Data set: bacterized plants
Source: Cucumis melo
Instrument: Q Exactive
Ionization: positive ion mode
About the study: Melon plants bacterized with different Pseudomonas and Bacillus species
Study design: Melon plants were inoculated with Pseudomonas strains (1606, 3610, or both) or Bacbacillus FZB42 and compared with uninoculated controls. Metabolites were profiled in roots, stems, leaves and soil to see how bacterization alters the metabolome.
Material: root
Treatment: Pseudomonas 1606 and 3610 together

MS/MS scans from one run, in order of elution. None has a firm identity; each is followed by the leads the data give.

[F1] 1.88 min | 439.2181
main peaks (20-100%): 107.049 [C7H7O+], 171.063, 109.101 [C8H13+]
other peaks (0-20%): 127.112 [C8H15O+], 185.042, 85.029 [C4H5O2+], 309.094, 97.028 [C5H5O2+], 85.065 [C5H9O+], 333.115, 129.031, 127.039 [C6H7O3+], 133.049 [C5H9O4+], 145.050 [C6H9O4+], 115.039, 83.086, 277.104, 203.052
Call: Composition C19H35O11+; not identified further. This scan alone may not settle the call.

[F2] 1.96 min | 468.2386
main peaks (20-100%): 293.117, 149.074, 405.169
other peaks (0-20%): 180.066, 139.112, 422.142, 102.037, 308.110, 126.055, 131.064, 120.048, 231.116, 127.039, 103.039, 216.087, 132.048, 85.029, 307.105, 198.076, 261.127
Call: Fragments with one fitting formula: 139.112 C9H15O+, 126.055 C6H8NO2+. Tentative formulas, best first: C19H38N3O8S+ (score 0.22, explains 92%). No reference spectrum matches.

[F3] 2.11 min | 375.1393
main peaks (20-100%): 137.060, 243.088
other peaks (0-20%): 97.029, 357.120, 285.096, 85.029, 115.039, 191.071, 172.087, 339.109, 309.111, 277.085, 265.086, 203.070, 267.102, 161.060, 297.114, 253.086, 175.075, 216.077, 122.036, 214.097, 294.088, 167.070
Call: Fragments with one fitting formula: 115.039 C5H7O3+, 97.029 C5H5O2+, 85.029 C4H5O2+. Formula: undetermined. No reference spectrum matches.

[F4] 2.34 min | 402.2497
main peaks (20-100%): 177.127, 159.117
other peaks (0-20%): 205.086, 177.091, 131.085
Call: Tentative formulas, best first: C20H36NO7+ (score 0.88, explains 95%). If C20H36NO7+: assigned ions: 205.086 C12H13O3+, 177.127 C12H17O+, 177.091 C11H13O2+, 159.117 C12H15+, 131.085 C10H11+. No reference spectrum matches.

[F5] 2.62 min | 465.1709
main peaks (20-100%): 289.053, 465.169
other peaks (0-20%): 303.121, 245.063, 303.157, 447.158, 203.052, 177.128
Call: Formula: undetermined. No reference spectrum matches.

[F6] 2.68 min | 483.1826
main peaks (20-100%): 483.182 [C21H32NaO11+ (precursor)], 317.084 [C11H18NaO9+]
other peaks (0-20%): 321.166 [C16H26NaO5+], 321.129, 189.127 [C13H17O+], 229.068, 235.095, 340.014, 199.779, 83.037
Call: Likely formula C21H32O11 ([M+Na]+, ion C21H32NaO11+). Another ion of the same compound would help confirm this.

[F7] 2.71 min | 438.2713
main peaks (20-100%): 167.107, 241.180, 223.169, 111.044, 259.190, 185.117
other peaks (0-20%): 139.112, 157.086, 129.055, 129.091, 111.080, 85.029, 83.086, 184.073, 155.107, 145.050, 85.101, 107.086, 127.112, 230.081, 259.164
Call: Tentative formulas, best first: C20H40NO9+ (score 0.51, explains 100%). If right, neutral C20H36O9, [M+NH4]+. If C20H40NO9+: fragment formulas: 259.190 C14H27O4+, 241.180 C14H25O3+, 223.169 C14H23O2+, 185.117 C10H17O3+, 167.107 C10H15O2+, 157.086 C8H13O3+, 155.107 C9H15O2+, 145.050 C6H9O4+, 139.112 C9H15O+, 129.091 C7H13O2+, 129.055 C6H9O3+, 111.080 C7H11O+, 111.044 C6H7O2+, 107.086 C8H11+, 85.101 C6H13+, 85.029 C4H5O2+, 83.086 C6H11+. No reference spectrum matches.

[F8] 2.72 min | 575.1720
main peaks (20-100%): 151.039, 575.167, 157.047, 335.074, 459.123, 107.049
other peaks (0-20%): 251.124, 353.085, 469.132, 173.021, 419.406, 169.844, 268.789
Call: Fragments with one fitting formula: 107.049 C7H7O+. Tentative formulas, best first: C19H37NaO16P+ (score 0.44, explains 89%). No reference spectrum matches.

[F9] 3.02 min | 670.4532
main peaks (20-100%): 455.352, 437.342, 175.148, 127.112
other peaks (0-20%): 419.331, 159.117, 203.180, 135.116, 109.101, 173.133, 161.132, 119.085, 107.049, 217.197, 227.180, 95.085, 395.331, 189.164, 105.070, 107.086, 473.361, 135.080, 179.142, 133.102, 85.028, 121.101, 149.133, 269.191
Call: Likely formula C36H60O10 ([M+NH4]+, ion C36H64NO10+). Much of the strong signal is not assigned to this ion.

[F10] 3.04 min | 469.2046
main peaks (20-100%): 469.204 [C21H34NaO10+ (precursor)]
other peaks (0-20%): 289.143, 307.151 [C15H24NaO5+], 333.079 [C11H18NaO10+], 219.102 [C13H15O3+], 243.138 [C16H19O2+], 289.055 [C11H13O9+], 152.171, 261.149 [C16H21O3+]
Call: Likely formula C21H34O10 ([M+Na]+, ion C21H34NaO10+).

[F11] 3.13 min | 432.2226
main peaks (20-100%): 235.133 [C14H19O3+], 217.123 [C14H17O2+], 133.101 [C10H13+], 207.138 [C13H19O2+]
other peaks (0-20%): 189.127 [C13H17O+], 253.143 [C14H21O4+], 161.133 [C12H17+], 193.122 [C12H17O2+], 147.117 [C11H15+], 85.029 [C4H5O2+], 235.169
Call: Likely formula C20H30O9 ([M+NH4]+, ion C20H34NO9+).

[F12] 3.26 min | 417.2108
main peaks (20-100%): 417.210 [C18H34NaO9+ (precursor)], 345.189 [C15H30NaO7+ (loss of C3H4O2)], 273.167 [C12H26NaO5+]
Call: Likely formula C18H34O9 ([M+Na]+, ion C18H34NaO9+). This scan alone may not settle the call.
Candidates for C18H34O9 [M+Na]+, with the chance of each: O=C(O)CCOCCCOCCCOCCCOCCCOCCC(=O)O (in silico): 0.12; C=CCOCCOCCOCCOCCOCCOCCOCCC(=O)O: 0.06; not listed: 0.82

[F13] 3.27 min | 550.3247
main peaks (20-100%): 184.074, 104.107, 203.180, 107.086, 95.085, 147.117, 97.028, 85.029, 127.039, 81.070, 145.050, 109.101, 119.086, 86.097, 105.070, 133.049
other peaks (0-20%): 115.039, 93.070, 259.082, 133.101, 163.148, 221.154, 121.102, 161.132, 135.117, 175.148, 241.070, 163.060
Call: Fragments with one fitting formula: 163.148 C12H19+, 161.132 C12H17+, 147.117 C11H15+, 135.117 C10H15+, 133.101 C10H13+, 127.039 C6H7O3+, 121.102 C9H13+, 119.086 C9H11+, 115.039 C5H7O3+, 109.101 C8H13+, 107.086 C8H11+, 105.070 C8H9+, 104.107 C5H14NO+, 97.028 C5H5O2+, 95.085 C7H11+, 93.070 C7H9+, 86.097 C5H12N+, 85.029 C4H5O2+, 81.070 C6H9+. Often a marker: 104.107 (choline); isomers are possible. Formula: undetermined. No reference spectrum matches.

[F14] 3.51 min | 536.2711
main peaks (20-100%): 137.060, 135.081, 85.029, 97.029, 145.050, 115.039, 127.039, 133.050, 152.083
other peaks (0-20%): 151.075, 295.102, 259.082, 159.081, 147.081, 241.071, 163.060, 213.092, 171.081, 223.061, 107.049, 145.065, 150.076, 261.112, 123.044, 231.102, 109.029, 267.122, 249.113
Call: Tentative formulas, best first: C24H42NO12+ (score 0.87, explains 100%). If right, neutral C24H38O12, [M+NH4]+. If C24H42NO12+: fragment formulas: 295.102 C11H19O9+, 267.122 C14H19O5+, 261.112 C15H17O4+, 259.082 C11H15O7+, 249.113 C14H17O4+, 241.071 C11H13O6+, 231.102 C14H15O3+, 223.061 C11H11O5+, 213.092 C14H13O2+, 171.081 C12H11O+, 163.060 C6H11O5+, 159.081 C11H11O+, 151.075 C9H11O2+, 150.076 C5H12NO4+, 147.081 C10H11O+, 145.065 C10H9O+, 145.050 C6H9O4+, 137.060 C8H9O2+, 135.081 C9H11O+, 133.050 C5H9O4+, 127.039 C6H7O3+, 123.044 C7H7O2+, 115.039 C5H7O3+, 109.029 C6H5O2+, 107.049 C7H7O+, 97.029 C5H5O2+, 85.029 C4H5O2+. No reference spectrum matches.

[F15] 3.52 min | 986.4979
main peaks (20-100%): 85.029 [C4H5O2+], 465.300 [C30H41O4+], 145.050 [C6H9O4+], 447.289 [C30H39O3+], 295.242 [C22H31+], 127.039 [C6H7O3+], 97.029 [C5H5O2+]
other peaks (0-20%): 163.060 [C6H11O5+], 483.311 [C30H43O5+], 325.113 [C12H21O10+], 313.252 [C22H33O+], 296.250 [C22H32+•], 109.101 [C8H13+], 159.117 [C12H15+], 109.028 [C6H5O2+], 187.149 [C14H19+], 213.163 [C16H21+], 119.086 [C9H11+], 281.227 [C21H29+], 255.209, 123.117, 241.196, 267.878, 135.116, 426.496, 289.092, 133.101
Call: Ion formula probably C48H76NO20+.
